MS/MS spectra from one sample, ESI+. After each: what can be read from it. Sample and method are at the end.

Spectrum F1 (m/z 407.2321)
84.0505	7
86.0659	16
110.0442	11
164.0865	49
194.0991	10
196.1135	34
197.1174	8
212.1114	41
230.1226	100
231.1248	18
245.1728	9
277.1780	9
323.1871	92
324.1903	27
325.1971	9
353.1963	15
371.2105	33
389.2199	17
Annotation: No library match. Formula: undetermined. Neutral losses: H2O to 389.2199, 2 H2O to 371.2105. Observed at 1.9 min.

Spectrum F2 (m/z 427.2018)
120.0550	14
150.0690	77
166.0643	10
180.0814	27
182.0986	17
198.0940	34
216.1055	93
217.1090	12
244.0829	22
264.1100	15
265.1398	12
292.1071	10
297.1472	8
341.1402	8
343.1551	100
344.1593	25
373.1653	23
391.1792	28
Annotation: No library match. Formula: undetermined. Neutral losses: 2 H2O to 391.1792. Fragments with one fitting formula: 120.0550 C6H6N3+. Observed at 2.1 min.

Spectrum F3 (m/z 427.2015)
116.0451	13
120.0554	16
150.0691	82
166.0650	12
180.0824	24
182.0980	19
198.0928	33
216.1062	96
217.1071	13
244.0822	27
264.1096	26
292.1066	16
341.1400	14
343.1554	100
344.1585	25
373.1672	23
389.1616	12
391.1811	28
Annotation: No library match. Formula: undetermined. Neutral losses: 2 H2O to 391.1811, 3 H2O to 373.1672. Fragments with one fitting formula: 120.0554 C6H6N3+. Observed at 2.2 min.

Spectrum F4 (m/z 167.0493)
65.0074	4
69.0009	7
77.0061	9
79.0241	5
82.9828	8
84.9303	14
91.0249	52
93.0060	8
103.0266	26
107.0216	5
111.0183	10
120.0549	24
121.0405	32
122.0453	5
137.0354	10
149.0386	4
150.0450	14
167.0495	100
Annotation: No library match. Formula: undetermined. Fragments with one fitting formula: 120.0549 C6H6N3+. Observed at 2.2 min.

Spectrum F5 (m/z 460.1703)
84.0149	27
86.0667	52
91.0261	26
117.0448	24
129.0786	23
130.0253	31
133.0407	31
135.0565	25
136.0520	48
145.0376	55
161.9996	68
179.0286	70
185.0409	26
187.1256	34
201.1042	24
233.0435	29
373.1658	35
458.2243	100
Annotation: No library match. Formula: undetermined. Fragments with one fitting formula: 117.0448 C7H5N2+. Observed at 2.2 min.

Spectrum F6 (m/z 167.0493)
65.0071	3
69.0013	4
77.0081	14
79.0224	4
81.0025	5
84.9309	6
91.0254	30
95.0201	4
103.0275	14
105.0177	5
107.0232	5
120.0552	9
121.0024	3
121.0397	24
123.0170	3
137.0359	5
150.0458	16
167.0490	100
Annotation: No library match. Formula: undetermined. Fragments with one fitting formula: 120.0552 C6H6N3+. Observed at 2.2 min.

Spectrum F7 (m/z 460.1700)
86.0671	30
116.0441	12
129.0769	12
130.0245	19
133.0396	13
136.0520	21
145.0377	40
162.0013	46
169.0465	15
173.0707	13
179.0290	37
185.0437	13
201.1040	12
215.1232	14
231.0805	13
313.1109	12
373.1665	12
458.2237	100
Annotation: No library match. Formula: undetermined. Observed at 2.2 min.

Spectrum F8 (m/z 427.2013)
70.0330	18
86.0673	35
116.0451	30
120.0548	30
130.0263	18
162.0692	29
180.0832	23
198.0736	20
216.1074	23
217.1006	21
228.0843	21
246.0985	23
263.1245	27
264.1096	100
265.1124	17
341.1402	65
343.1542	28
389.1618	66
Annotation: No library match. Formula: undetermined. Fragments with one fitting formula: 120.0548 C6H6N3+. Observed at 2.3 min.

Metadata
Source: Tricholoma pardinum
MS platform: impact HD
Study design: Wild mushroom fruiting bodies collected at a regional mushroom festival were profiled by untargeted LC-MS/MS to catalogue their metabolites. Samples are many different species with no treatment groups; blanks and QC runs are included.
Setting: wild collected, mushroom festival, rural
Material: mushroom fruiting body tissue
Extract: methanol
Title: Mount Pisgah Mushrooms 2019 Samples
